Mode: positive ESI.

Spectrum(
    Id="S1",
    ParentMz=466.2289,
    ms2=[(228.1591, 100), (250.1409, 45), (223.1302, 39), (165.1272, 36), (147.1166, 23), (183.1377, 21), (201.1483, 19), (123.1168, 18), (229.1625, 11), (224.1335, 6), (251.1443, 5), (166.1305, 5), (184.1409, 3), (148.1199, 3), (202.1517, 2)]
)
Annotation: Small ions: 165.1272 C11H17O+, 147.1166 C11H15+, 123.1168 C9H15+.
